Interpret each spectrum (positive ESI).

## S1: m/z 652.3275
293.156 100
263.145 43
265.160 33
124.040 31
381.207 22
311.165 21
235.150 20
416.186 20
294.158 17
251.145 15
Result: Ranked ion formulas (unconfirmed): C40H46NO7+ 0.11. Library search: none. Observed at 293 s.

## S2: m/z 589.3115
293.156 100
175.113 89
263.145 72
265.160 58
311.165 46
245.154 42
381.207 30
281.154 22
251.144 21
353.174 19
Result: Ranked ion formulas (unconfirmed): C34H46NaO7+ 0.10. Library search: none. Observed at 319 s.

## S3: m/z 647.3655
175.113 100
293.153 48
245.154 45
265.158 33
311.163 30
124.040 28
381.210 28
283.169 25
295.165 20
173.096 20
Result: No formula scored well. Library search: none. Observed at 325 s.

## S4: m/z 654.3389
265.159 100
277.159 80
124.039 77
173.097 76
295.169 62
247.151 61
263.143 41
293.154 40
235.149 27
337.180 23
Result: Ranked ion formulas (unconfirmed): C33H53NO10P+ 0.22. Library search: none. Observed at 307 s.

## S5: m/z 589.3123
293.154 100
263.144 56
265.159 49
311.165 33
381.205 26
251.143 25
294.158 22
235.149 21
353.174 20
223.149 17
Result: Ranked ion formulas (unconfirmed): C36H45O7+ 0.12; C34H46NaO7+ 0.09. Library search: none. Observed at 326 s.

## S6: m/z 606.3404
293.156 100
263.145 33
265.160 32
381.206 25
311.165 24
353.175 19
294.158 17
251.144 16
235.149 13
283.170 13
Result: Ranked ion formulas (unconfirmed): C29H53NO10P+ 0.16; C36H48NO7+ 0.09. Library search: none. Observed at 330 s.

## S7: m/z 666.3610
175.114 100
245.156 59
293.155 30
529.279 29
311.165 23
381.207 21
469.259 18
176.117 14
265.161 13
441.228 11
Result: Ranked ion formulas (unconfirmed): C31H57NO12P+ 0.08. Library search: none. Observed at 311 s.

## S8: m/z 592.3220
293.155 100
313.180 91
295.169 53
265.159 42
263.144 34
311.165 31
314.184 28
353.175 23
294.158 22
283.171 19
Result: Ranked ion formulas (unconfirmed): C28H51NO10P+ 0.10. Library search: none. Observed at 300 s.

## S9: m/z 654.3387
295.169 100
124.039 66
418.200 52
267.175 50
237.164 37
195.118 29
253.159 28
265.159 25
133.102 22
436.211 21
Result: Ranked ion formulas (unconfirmed): C33H53NO10P+ 0.21. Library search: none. Observed at 323 s.

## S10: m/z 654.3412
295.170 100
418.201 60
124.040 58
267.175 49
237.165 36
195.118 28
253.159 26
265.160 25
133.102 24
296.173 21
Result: Ranked ion formulas (unconfirmed): C33H53NO10P+ 0.18; C40H48NO7+ 0.13. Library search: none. Observed at 326 s.

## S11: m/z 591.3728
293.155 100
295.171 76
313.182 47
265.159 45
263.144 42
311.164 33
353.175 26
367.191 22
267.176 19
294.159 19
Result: Ranked ion formulas (unconfirmed): C34H55O6S+ 0.13. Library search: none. Observed at 304 s.

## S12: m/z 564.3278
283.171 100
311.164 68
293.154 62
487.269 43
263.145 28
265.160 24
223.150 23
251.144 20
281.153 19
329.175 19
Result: Ranked ion formulas (unconfirmed): C27H51NO9P+ 0.13. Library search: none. Observed at 318 s.

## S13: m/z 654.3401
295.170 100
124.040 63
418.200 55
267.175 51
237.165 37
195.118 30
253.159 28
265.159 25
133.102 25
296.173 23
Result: Ranked ion formulas (unconfirmed): C33H53NO10P+ 0.22; C40H48NO7+ 0.09. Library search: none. Observed at 324 s.

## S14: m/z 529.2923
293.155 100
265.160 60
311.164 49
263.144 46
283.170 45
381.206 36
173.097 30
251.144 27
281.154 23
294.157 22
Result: Ranked ion formulas (unconfirmed): C26H45N2O7S+ 0.08. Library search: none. Observed at 331 s.

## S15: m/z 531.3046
295.171 100
269.191 78 C19H25O+
297.188 52
245.154 51 C16H21O2+
267.176 49 C19H23O+
279.176 41 C20H23O+
175.114 40
265.160 27 C19H21O+
251.180 26 C19H23+
253.160 25 C18H21O+
Result: Best ion formula, uncertain: C29H43N2O7+. Another ion of the same compound would help confirm this. Observed at 310 s.

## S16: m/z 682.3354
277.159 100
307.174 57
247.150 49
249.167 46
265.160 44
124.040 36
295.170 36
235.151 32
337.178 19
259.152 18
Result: Ranked ion formulas (unconfirmed): C41H48NO8+ 0.15. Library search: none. Observed at 302 s.

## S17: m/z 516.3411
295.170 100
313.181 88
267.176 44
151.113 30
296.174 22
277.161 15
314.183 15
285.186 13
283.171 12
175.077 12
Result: Ranked ion formulas (unconfirmed): C27H51NO6P+ 0.11. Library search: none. Observed at 320 s.

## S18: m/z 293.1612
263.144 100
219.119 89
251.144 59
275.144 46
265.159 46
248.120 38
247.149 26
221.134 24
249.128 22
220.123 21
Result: Ranked ion formulas (unconfirmed): C19H21N2O+ 0.15. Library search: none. Observed at 333 s.

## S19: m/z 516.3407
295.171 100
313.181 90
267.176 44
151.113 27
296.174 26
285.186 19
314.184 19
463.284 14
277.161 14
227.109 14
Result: Ranked ion formulas (unconfirmed): C27H51NO6P+ 0.12. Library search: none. Observed at 318 s.

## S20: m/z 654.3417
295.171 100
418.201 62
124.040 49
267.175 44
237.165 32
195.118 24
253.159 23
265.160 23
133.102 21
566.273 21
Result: Ranked ion formulas (unconfirmed): C33H53NO10P+ 0.16; C40H48NO7+ 0.13. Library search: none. Observed at 327 s.

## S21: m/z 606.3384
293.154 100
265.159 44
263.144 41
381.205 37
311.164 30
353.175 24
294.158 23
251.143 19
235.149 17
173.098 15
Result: Ranked ion formulas (unconfirmed): C29H53NO10P+ 0.17. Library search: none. Observed at 325 s.

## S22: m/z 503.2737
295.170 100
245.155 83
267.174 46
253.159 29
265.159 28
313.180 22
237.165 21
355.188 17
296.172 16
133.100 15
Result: Ranked ion formulas (unconfirmed): C27H39N2O7+ 0.09. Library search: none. Observed at 294 s.

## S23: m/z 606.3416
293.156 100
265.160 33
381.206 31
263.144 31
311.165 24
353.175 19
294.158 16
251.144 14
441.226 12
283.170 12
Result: Ranked ion formulas (unconfirmed): C36H48NO7+ 0.14; C29H53NO10P+ 0.14. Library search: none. Observed at 331 s.

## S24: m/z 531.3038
295.171 100
269.190 59 C19H25O+
297.184 47 C20H25O2+
267.174 44 C19H23O+
279.177 42
531.297 37
245.155 34 C16H21O2+
253.161 32 C11H25O6+
313.180 30 C20H25O3+
237.166 26 C18H21+
Result: Best ion formula, uncertain: C29H43N2O7+. Another ion of the same compound would help confirm this. Observed at 307 s.

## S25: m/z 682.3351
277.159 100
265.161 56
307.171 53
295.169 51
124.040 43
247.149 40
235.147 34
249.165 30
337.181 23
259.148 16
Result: Ranked ion formulas (unconfirmed): C41H48NO8+ 0.08. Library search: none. Observed at 301 s.

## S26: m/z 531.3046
295.171 100
267.176 44 C19H23O+
265.160 43 C19H21O+
253.161 35
175.113 35 C12H15O+
297.186 35 C20H25O2+
237.165 28 C18H21+
313.182 25 C20H25O3+
245.155 25 C16H21O2+
293.155 25 C20H21O2+
Result: Best ion formula, uncertain: C29H43N2O7+. Another ion of the same compound would help confirm this. Observed at 319 s.

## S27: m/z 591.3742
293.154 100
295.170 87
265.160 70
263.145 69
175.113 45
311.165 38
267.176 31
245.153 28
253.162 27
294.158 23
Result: Ranked ion formulas (unconfirmed): C30H55O11+ 0.32. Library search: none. Observed at 310 s.

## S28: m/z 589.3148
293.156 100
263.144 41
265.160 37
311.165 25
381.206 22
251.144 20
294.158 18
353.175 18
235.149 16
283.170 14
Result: Ranked ion formulas (unconfirmed): C36H45O7+ 0.22. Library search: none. Observed at 330 s.

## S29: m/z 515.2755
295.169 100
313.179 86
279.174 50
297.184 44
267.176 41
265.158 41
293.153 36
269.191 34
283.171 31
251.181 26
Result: Ranked ion formulas (unconfirmed): C26H44O8P+ 0.13. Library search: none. Observed at 300 s.

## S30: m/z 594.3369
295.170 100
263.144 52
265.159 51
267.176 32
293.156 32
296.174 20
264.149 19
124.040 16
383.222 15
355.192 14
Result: Ranked ion formulas (unconfirmed): C28H53NO10P+ 0.12. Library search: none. Observed at 319 s.

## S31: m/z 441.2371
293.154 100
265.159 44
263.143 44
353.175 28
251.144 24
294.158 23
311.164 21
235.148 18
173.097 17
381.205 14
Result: Ranked ion formulas (unconfirmed): C25H33N2O5+ 0.13. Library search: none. Observed at 333 s.

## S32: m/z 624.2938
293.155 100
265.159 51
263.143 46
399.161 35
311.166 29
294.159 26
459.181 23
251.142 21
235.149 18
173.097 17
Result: Ranked ion formulas (unconfirmed): C38H42NO7+ 0.10. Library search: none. Observed at 293 s.

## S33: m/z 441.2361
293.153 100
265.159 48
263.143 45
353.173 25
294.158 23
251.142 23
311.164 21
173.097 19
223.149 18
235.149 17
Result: Ranked ion formulas (unconfirmed): C25H33N2O5+ 0.08. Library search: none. Observed at 329 s.

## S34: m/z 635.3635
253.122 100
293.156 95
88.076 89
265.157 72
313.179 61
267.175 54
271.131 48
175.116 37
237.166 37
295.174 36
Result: By mass alone: 88.076 C4H10NO+. No formula scored well. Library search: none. Observed at 304 s.

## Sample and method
Organism or sample type: Euphorbia myrsinites
MS platform: Maxis II q-TOF
Preparation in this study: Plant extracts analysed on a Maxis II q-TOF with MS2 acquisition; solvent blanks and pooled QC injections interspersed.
Material: stem
Study: Various plant parts
